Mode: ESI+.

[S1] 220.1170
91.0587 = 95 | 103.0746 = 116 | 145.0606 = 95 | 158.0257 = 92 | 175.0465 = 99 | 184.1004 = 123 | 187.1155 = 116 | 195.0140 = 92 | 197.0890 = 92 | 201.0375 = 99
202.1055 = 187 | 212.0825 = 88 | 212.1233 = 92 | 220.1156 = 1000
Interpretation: Neutral losses: H2O to 202.1055. Small ions: 145.0606 C5H9N2O3+. No confident formula. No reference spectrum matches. RT = 98 s

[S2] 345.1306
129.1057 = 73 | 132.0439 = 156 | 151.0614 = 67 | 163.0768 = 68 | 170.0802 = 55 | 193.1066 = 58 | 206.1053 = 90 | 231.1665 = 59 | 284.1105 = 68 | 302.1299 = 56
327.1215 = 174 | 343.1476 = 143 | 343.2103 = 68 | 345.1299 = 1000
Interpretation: Small ions: 151.0614 C6H7N4O+. No confident formula. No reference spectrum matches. RT = 111 s

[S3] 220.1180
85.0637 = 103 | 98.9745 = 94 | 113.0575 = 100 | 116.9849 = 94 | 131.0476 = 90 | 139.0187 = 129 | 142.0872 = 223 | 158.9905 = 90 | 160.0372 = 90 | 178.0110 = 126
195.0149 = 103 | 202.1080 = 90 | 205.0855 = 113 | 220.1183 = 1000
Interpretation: Ion formula C9H18NO5+; adduct and structure open. This scan alone may not settle the call. RT = 97 s

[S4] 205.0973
118.0650 = 65 "C8H8N+ (C3H5NO2 lost)" | 143.0750 = 44 | 144.0867 = 53 | 146.0593 = 255 "C9H8NO+ (C2H5NO lost)" | 186.1145 = 62 | 188.0703 = 1000 "C11H10NO2+ (NH3 lost)" | 205.0977 = 245 "precursor"
Interpretation: Likely Tryptophan, NC(Cc1c[nH]c2ccccc12)C(=O)O (C11H12N2O2, [M+H]+). Class: Indoles and derivatives. This scan alone may not settle the call. RT = 108 s.
Chance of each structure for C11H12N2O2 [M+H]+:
Tryptophan, NC(Cc1c[nH]c2ccccc12)C(=O)O (79%)
other (21%)

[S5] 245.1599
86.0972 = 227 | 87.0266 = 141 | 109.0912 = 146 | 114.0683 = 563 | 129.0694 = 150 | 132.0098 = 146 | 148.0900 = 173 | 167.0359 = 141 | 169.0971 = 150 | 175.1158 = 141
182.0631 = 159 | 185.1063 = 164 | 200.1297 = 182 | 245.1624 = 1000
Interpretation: Small ions: 169.0971 C8H13N2O2+. No confident formula. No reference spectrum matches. RT = 107 s

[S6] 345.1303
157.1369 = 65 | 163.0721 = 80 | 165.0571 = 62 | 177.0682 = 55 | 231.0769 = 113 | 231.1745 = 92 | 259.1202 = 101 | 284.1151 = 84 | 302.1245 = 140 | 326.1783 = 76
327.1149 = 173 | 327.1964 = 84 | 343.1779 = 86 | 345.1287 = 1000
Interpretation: Neutral losses: HNCO to 302.1245. No confident formula. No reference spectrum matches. RT = 112 s

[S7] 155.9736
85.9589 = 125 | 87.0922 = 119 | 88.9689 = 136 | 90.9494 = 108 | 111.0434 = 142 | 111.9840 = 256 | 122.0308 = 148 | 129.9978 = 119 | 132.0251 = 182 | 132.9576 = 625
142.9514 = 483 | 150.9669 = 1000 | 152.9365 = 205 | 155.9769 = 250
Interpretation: Likely inorganic or metal-containing ion. RT = 95 s

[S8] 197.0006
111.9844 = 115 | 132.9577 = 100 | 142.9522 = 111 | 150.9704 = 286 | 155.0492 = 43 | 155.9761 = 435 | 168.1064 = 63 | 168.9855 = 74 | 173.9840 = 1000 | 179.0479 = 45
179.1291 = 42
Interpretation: Likely inorganic or metal-containing ion. RT = 96 s

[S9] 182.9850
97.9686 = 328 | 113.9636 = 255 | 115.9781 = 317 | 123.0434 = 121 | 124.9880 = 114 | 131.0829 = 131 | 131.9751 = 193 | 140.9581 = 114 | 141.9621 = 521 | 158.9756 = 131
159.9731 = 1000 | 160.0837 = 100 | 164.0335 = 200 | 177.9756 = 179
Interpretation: Likely inorganic or metal-containing ion. RT = 94 s

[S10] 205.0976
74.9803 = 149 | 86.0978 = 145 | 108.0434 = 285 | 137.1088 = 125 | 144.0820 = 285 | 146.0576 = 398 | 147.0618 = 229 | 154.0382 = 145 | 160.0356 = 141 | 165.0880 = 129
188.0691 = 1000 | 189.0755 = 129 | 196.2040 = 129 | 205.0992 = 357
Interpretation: Tentative composition C11H13N2O2+. RT = 101 s

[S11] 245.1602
86.0951 = 72 | 93.9039 = 58 | 114.0653 = 661 "C4H8N3O+" | 129.1005 = 58 | 132.0997 = 105 | 133.0344 = 87 | 173.0915 = 65 "C7H13N2O3+ (C3H8N2 lost)" | 173.9795 = 65 | 200.0265 = 62 | 205.0447 = 62
205.0953 = 62 | 208.0984 = 90 | 222.0467 = 65 | 245.1599 = 1000 "precursor"
Interpretation: Tentative composition C10H21N4O3+. RT = 113 s

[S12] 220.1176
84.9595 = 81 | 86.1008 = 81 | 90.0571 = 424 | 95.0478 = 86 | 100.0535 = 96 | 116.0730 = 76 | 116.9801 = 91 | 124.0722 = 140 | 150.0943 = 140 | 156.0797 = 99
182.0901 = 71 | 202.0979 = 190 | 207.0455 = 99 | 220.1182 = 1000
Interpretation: Ion formula C9H18NO5+; adduct and structure open. This scan alone may not settle the call. RT = 100 s

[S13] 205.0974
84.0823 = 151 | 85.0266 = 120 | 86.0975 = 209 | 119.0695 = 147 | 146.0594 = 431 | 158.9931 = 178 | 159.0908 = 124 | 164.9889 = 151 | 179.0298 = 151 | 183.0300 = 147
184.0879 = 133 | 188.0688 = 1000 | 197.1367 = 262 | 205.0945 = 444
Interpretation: Ion formula C11H13N2O2+; adduct and structure open. RT = 103 s

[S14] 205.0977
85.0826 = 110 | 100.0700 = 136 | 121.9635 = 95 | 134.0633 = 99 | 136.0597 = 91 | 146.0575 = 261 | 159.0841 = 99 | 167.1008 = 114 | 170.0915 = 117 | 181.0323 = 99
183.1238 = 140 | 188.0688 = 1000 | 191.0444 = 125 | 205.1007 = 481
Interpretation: Tentative composition C11H13N2O2+. RT = 104 s

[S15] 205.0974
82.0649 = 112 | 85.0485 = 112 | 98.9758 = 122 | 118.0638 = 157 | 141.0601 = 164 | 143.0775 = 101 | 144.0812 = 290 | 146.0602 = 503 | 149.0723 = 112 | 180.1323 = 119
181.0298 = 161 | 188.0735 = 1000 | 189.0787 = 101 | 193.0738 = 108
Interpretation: C11H13N2O2+; most likely C11H12N2O2 as [M+H]+. No structure assigned. RT = 100 s

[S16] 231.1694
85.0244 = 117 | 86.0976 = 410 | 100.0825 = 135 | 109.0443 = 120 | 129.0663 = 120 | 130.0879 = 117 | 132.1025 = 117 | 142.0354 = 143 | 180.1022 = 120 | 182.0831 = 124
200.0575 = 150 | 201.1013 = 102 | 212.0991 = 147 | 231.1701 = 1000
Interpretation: Ion formula C11H23N2O3+; adduct and structure open. This scan alone may not settle the call. RT = 102 s

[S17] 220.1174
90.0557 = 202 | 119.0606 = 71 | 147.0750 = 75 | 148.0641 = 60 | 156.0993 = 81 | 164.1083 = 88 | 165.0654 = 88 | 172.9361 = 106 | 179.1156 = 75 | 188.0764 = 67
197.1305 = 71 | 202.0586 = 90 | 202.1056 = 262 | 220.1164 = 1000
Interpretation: Tentative composition C9H18NO5+. RT = 101 s

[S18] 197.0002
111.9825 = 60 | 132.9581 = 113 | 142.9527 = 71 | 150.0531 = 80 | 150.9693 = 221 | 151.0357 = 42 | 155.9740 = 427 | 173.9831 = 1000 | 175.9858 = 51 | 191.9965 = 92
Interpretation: Likely inorganic or metal-containing ion. RT = 94 s

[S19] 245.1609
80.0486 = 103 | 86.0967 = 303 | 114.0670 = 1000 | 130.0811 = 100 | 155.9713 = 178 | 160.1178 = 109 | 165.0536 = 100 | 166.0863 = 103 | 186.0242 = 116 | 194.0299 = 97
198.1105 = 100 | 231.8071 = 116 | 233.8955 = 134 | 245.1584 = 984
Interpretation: Small ions: 86.0967 C5H12N+. No confident formula. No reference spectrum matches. RT = 109 s

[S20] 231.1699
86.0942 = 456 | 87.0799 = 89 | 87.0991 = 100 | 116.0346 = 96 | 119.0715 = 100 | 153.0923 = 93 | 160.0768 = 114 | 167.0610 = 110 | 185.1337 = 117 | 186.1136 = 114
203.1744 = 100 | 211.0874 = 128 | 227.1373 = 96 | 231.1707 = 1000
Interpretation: Ion formula C11H23N2O3+; adduct and structure open. This scan alone may not settle the call. RT = 103 s

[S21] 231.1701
84.0854 = 38 | 86.0956 = 605 "C5H12N+" | 116.0712 = 69 "C5H10NO2+" | 118.0830 = 81 | 154.0266 = 51 | 176.1213 = 40 | 185.1679 = 48 | 186.0334 = 40 | 188.0114 = 42 | 198.0457 = 44
202.0873 = 52 | 208.0703 = 39 | 213.1591 = 42 "C11H21N2O2+ (H2O lost)" | 231.1694 = 1000 "precursor"
Interpretation: C11H23N2O3+; most likely C11H22N2O3 as [M+H]+. No structure assigned. Class: Carboxylic acids and derivatives. RT = 107 s

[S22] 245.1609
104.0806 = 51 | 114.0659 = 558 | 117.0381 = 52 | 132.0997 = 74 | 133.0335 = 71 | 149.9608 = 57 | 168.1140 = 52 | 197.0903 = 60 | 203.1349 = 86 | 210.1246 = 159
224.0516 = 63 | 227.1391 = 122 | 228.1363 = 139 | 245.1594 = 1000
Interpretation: Tentative composition C10H21N4O3+. RT = 115 s

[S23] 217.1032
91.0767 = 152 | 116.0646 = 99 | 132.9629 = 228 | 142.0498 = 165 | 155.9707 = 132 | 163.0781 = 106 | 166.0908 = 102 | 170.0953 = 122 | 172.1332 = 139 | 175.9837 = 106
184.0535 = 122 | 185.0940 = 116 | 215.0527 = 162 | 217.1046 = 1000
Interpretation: No confident formula. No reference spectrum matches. RT = 111 s

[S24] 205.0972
118.0637 = 132 | 144.0813 = 63 "C10H10N+ (CH3NO2 lost)" | 146.0601 = 312 "C9H8NO+ (C2H5NO lost)" | 159.0894 = 72 | 181.0324 = 46 | 188.0702 = 1000 "C11H10NO2+ (NH3 lost)" | 189.0750 = 48 | 205.0983 = 401 "precursor"
Interpretation: C11H13N2O2+; most likely C11H12N2O2 as [M+H]+. No structure assigned. This scan alone may not settle the call. RT = 109 s.
Chance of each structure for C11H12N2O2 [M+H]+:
Tryptophan, NC(Cc1c[nH]c2ccccc12)C(=O)O (9%)
2-(1H-indol-3-ylmethylamino)acetic acid, O=C(O)CNCc1c[nH]c2ccccc12 (6%)
other (85%)

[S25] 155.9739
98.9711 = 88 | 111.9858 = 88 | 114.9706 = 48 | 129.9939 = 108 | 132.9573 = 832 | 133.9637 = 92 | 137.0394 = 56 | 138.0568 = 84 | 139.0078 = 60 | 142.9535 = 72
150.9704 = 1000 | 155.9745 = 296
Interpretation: Likely inorganic or metal-containing ion. RT = 97 s

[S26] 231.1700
84.0796 = 63 | 86.0964 = 617 "C5H12N+" | 87.0983 = 102 | 99.0426 = 43 | 116.0720 = 116 | 117.0717 = 87 | 132.1026 = 83 "C6H14NO2+ (C5H9NO lost)" | 169.0872 = 43 | 185.1659 = 87 | 195.0677 = 40
207.1248 = 40 | 214.1113 = 45 | 215.0555 = 56 | 231.1699 = 1000 "precursor"
Interpretation: C11H23N2O3+; most likely C11H22N2O3 as [M+H]+. No structure assigned. RT = 112 s

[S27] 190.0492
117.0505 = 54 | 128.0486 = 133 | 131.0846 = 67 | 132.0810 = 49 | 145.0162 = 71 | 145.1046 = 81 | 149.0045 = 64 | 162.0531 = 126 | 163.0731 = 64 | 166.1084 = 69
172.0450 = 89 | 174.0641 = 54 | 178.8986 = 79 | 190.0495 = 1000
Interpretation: Ion formula C10H8NO3+; adduct and structure open. This scan alone may not settle the call. RT = 113 s

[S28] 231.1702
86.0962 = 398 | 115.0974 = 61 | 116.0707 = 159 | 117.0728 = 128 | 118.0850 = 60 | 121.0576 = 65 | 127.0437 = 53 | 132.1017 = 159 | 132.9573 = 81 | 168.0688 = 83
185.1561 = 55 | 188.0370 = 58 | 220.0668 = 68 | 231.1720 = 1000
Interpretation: Small ions: 132.1017 C6H14NO2+, 116.0707 C5H10NO2+, 86.0962 C5H12N+. Ranked ion formulas (unconfirmed): C11H23N2O3+ 0.17. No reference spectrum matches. RT = 110 s

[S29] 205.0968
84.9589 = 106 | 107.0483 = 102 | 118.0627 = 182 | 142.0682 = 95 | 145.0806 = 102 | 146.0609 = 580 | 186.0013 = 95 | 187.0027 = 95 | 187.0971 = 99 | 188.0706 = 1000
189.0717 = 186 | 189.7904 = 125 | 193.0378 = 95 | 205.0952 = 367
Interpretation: C11H13N2O2+; most likely C11H12N2O2 as [M+H]+. No structure assigned. RT = 98 s

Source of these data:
Species: Mus musculus
Instrument: Bruker impact HD (Q-TOF)
Time: embryonic day 15.5
Project: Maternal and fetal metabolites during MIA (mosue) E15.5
Keywords: pregnancy, microbiome, fetomaternal, E15.5
